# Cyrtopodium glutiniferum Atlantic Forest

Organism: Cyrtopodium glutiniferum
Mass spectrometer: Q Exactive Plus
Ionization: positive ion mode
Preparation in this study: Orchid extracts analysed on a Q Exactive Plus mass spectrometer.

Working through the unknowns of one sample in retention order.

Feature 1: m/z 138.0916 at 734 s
138.0916 999 C8H12NO+ precursor
121.0402 955
96.0815 809 C6H10N+
121.0764 716
93.0706 545 C7H9+
97.0655 352 C6H9O+
95.0499 340 C6H7O+
79.0550 329 C6H7+
83.0499 289 C5H7O+
110.0608 288 C6H8NO+
-> Ion formula C8H12NO+; adduct and structure open. Estimated probability 1.00.

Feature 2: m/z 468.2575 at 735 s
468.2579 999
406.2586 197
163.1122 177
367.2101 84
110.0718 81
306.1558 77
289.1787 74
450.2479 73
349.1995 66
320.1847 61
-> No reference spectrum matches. Ranked ion formulas (unconfirmed): C22H39NNaO8+, score 0.86. Top candidate: [M+Na]+ of C22H39NO8. If C22H39NNaO8+: assigned ions: 450.2479 C22H37NNaO7+, 406.2586 C21H37NNaO5+, 367.2101 C18H32NaO6+, 349.1995 C18H30NaO5+, 320.1847 C16H27NNaO4+, 306.1558 C13H24NO7+, 289.1787 C16H26NaO3+, 163.1122 C11H15O+. Precursor loses H2O to 450.2479.

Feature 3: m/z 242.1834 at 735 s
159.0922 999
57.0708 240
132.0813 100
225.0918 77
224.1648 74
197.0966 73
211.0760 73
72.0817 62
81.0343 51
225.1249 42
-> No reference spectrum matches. No formula scored well.

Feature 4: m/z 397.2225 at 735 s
106.0506 999
380.2442 975
107.0497 779 C7H7O+
60.0453 775
235.1696 585 C15H23O2+
111.0448 569 C6H7O2+
81.0707 437 C6H9+
362.2337 406
291.0981 352
194.1178 295
-> Likely formula C21H32O7 ([M+H]+, ion C21H33O7+). This scan alone may not settle the call. Estimated probability 0.89.

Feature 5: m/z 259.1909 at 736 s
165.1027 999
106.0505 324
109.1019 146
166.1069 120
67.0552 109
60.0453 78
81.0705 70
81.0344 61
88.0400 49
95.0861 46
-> Ion formula probably C14H27O4+. Some main peaks are unassigned, so the spectrum may be mixed.

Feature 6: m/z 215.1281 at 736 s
133.1017 999 C10H13+
215.1281 959 C11H19O4+ precursor
151.1122 498 C10H15O+
109.1018 352 C8H13+
91.0550 299 C7H7+
161.0965 193 C11H13O+
107.0861 186 C8H11+
67.0551 183 C5H7+
198.1858 182
105.0705 176 C8H9+
-> A weak lead: FA 11:2;O2, C11H18O4, [M+H]+. Estimated probability 0.63.

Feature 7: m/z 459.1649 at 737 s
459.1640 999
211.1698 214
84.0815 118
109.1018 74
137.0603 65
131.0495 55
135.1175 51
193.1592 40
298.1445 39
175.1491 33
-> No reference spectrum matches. No formula scored well. By mass alone: 137.0603 C8H9O2+, 135.1175 C10H15+, 131.0495 C9H7O+, 109.1018 C8H13+, 84.0815 C5H10N+. Possible markers: 84.0815 (lysine or pipecolate immonium).

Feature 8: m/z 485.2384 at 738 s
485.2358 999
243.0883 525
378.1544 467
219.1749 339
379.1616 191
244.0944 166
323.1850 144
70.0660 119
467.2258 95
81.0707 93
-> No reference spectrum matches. No formula scored well. By mass alone: 81.0707 C6H9+.

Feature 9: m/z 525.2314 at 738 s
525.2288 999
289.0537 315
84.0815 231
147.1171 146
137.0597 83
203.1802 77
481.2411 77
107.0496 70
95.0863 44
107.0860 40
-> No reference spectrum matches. No formula scored well. By mass alone: 147.1171 C11H15+, 107.0860 C8H11+, 107.0496 C7H7O+, 95.0863 C7H11+, 84.0815 C5H10N+. Possible markers: 84.0815 (lysine or pipecolate immonium).

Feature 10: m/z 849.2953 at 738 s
849.2948 999 C42H50NaO17+ precursor
205.0476 528 C9H10NaO4+
439.1370 122
415.1389 95 C20H24NaO8+
429.1559 79 C23H25O8+
218.0556 77 C10H11NaO4+•
232.0717 56 C11H13NaO4+•
430.1592 47
206.0514 45
471.1647 42 C23H28NaO9+
-> Likely formula C42H50O17 ([M+Na]+, ion C42H50NaO17+). Estimated probability 0.72.

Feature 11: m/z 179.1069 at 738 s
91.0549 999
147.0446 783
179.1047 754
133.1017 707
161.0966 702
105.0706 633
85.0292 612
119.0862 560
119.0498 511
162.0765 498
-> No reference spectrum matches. No formula scored well. Precursor loses H2O to 161.0966, CH2O2 to 133.1017, C2H4O2 to 119.0862. By mass alone: 161.0966 C11H13O+, 133.1017 C10H13+, 119.0862 C9H11+, 105.0706 C8H9+, 91.0549 C7H7+, 85.0292 C4H5O2+. Possible markers: 91.0549 (benzyl or tropylium).

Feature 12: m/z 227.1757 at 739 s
100.1128 999 C6H14N+
227.1772 733 C12H23N2O2+ precursor
181.1228 524 C11H17O2+
95.0863 434 C7H11+
81.0707 233 C6H9+
209.1679 198
137.1327 188 C10H17+
167.0704 171
69.0707 152 C5H9+
182.1276 144
-> Ion formula probably C12H23N2O2+. The call may need more than this one scan. Estimated probability 0.82.

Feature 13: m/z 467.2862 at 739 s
427.1365 999
406.2575 650
287.2240 333 C16H31O4+
367.2103 178
349.2002 154
81.0706 152 C6H9+
450.2415 150
181.0502 135 C9H9O4+
137.0594 118 C8H9O2+
109.1014 110 C8H13+
-> Likely formula C22H42O10 ([M+H]+, ion C22H43O10+). Another ion of the same compound would help confirm this. Estimated probability 0.80.

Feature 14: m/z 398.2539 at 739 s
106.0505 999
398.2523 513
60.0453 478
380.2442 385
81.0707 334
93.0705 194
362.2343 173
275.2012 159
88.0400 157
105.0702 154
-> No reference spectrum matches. No formula scored well. Precursor loses H2O to 380.2442, 2 H2O to 362.2343. By mass alone: 106.0505 C3H8NO3+, 105.0702 C8H9+, 93.0705 C7H9+, 88.0400 C3H6NO2+, 81.0707 C6H9+.

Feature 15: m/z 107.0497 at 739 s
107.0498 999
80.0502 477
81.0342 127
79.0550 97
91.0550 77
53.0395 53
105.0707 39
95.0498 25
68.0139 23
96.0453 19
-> Ion formula C7H7O+; adduct and structure open.

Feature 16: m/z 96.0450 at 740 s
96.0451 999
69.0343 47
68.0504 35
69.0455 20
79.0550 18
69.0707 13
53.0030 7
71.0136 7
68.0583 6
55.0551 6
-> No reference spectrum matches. No formula scored well. Precursor loses HCN to 69.0343, CO to 68.0504.

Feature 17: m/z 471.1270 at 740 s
471.1275 999 C22H24NaO10+ precursor
246.0505 291 C11H11NaO5+•
247.0557 65
231.0632 51 C11H12NaO4+
217.0480 40 C10H10NaO4+
177.0553 37 C10H9O3+
192.0399 14
310.2385 13
219.0634 12 C10H12NaO4+
145.0288 12 C9H5O2+
-> Likely formula C22H24O10 ([M+Na]+, ion C22H24NaO10+). Estimated probability 0.89.

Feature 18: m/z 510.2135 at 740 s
177.0552 999 C10H9O3+ feruloyl acylium
121.0653 556 C8H9O+ (piece *CCc1ccc(O)cc1)
145.0288 405 C9H5O2+
107.0498 392 C7H7O+ hydroxybenzyl
510.2143 376 C28H32NO8+ precursor
312.1238 321 C18H18NO4+ (piece *Oc1ccc(C=CC(=O)NCCc2ccc(O)cc2)cc1OC)
201.0552 301 C12H9O3+
492.2032 191 C28H30NO7+
137.0602 148 C8H9O2+
462.1924 140 C27H28NO6+
-> [M+H]+ of C28H31NO8, probably Erythro-canabisine H, COc1cc(C(O)C(CO)Oc2ccc(C=CC(=O)NCCc3ccc(O)cc3)cc2OC)ccc1O. Likely class: Lignan glycosides. Estimated probability 0.73.
Ranked candidates for C28H31NO8 [M+H]+: 0.73 Erythro-canabisine H, COc1cc(C(O)C(CO)Oc2ccc(C=CC(=O)NCCc3ccc(O)cc3)cc2OC)ccc1O; 0.27 not listed

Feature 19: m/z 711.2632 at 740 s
711.2651 999 C35H44NaO14+ precursor
205.0476 539 C9H10NaO4+
307.1156 141
293.1006 139 C13H18NaO6+
423.1401 72
218.0553 58 C10H11NaO4+•
410.1366 45
206.0518 41
232.0722 38
107.0498 29 C7H7O+
-> Likely formula C35H44O14 ([M+Na]+, ion C35H44NaO14+). Estimated probability 0.84.

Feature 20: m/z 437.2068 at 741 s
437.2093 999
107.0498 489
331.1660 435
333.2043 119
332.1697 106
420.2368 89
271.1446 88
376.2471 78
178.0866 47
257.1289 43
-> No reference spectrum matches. Ranked ion formulas (unconfirmed): C17H33N4O7S+, score 0.08. By mass alone: 107.0498 C7H7O+.

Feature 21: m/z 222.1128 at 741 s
222.1131 999 C12H16NO3+ precursor
119.0497 528 C8H7O+
91.0549 518 C7H7+
58.0660 443 C3H8N+
138.0553 404 C7H8NO2+
81.0706 376 C6H9+
135.0444 369 C8H7O2+
194.1180 356 C11H16NO2+
121.0655 346 C8H9O+
163.0395 311 C9H7O3+
-> Ion formula probably C12H16NO3+. Estimated probability 0.89.

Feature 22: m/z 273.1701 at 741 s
237.1485 999
255.1561 761
125.0966 658 C8H13O+
95.0863 628 C7H11+
81.0706 577 C6H9+
133.0653 568 C9H9O+
131.0859 510 C10H11+
145.1018 478 C11H13+
219.1390 477 C14H19O2+
99.0811 405 C6H11O+
-> Likely formula C14H24O5 ([M+H]+, ion C14H25O5+). Estimated probability 0.92.

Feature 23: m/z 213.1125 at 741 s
88.0764 999
213.1091 444
95.0862 327 C7H11+
57.0708 246 C4H9+
81.0707 212 C6H9+
57.0344 184 C3H5O+
167.1067 166 C10H15O2+
135.1173 163 C10H15+
93.0705 161 C7H9+
107.0862 161 C8H11+
-> Ion formula C11H17O4+; adduct and structure open. Estimated probability 0.98.

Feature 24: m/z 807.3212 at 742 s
807.3213 999 C41H52NaO15+ precursor
205.0477 545 C9H10NaO4+
397.1641 179 C21H26NaO6+
159.0422 159 C8H8NaO2+
429.1504 66 C30H21O3+
415.1376 58 C20H24NaO8+
218.0555 45
398.1685 39
206.0513 39
232.0707 37
-> Ion formula probably C41H52NaO15+. Estimated probability 0.70.
Ranked candidates for C41H52O15 [M+Na]+: 0.10 COc1cc(CC(CO)C(CO)Cc2ccc(OC(CO)C(O)c3cc(OC)c(OC(CO)C(O)c4ccc(O)c(OC)c4)c(OC)c3)c(OC)c2)ccc1O (in silico); 0.90 not listed

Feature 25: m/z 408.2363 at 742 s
408.2375 999 C20H35NNaO6+ precursor
107.0497 67 C7H7O+
390.2286 61
333.2029 27
167.0705 23 C9H11O3+
211.1332 22 C12H19O3+
224.0909 21 C9H15NNaO4+
402.8237 18
93.0703 16 C7H9+
183.0652 16 C9H11O4+
-> Ion formula probably C20H35NNaO6+. This scan alone may not settle the call. Estimated probability 0.82.

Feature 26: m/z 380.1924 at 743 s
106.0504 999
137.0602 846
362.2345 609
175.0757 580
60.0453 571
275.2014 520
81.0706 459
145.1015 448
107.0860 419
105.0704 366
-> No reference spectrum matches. No formula scored well. By mass alone: 145.1015 C11H13+, 107.0860 C8H11+, 106.0504 C3H8NO3+, 105.0704 C8H9+, 81.0706 C6H9+.

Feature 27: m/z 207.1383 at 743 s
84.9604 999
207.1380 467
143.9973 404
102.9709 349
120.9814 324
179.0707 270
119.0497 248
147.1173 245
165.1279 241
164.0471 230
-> Ion formula C13H19O2+; adduct and structure open.

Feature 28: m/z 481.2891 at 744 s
481.2906 999 C23H42N2NaO7+ precursor
441.1179 110
334.2369 110 C18H33NNaO3+
353.2314 63 C18H34NaO5+
152.0324 55 C5H7NNaO3+
169.0588 52 C5H10N2NaO3+
151.0481 51 C5H8N2NaO2+
246.0510 49
60.0453 49 C2H6NO+
107.0496 41 C7H7O+
-> Likely formula C23H42N2O7 ([M+Na]+, ion C23H42N2NaO7+). Estimated probability 0.96.

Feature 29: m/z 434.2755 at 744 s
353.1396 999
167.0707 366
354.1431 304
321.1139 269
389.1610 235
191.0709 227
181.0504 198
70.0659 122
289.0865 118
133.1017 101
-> Ion formula probably C21H40NO8+. Another ion of the same compound would help confirm this. Some main peaks are unassigned, so the spectrum may be mixed.

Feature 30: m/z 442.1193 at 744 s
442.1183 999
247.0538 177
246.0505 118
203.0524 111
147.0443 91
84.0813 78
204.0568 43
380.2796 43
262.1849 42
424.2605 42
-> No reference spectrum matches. No formula scored well. By mass alone: 84.0813 C5H10N+. Possible markers: 84.0813 (lysine or pipecolate immonium).

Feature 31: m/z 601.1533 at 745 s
365.1067 999 C12H22NaO11+
167.0707 301 C9H11O3+
107.0497 287 C7H7O+
247.0592 188 C11H12NaO5+
601.1589 186 C27H30NaO14+ precursor
439.2303 62
137.0602 54 C8H9O2+
435.1490 51
305.0858 50 C10H18NaO9+
366.1107 48
-> Likely formula C27H30O14 ([M+Na]+, ion C27H30NaO14+). This scan alone may not settle the call. Estimated probability 0.91.

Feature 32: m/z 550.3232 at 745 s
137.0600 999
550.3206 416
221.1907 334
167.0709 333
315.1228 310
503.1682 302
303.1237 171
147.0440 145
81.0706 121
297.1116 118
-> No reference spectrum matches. No formula scored well. By mass alone: 81.0706 C6H9+.

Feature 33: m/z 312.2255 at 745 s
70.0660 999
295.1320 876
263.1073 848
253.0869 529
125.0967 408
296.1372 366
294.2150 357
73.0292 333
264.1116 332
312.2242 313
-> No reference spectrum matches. No formula scored well. Precursor loses H2O to 294.2150. By mass alone: 73.0292 C3H5O2+.

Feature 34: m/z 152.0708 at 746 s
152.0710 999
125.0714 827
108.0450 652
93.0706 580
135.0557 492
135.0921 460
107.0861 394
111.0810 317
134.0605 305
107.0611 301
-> Ion formula C8H10NO2+; adduct and structure open.
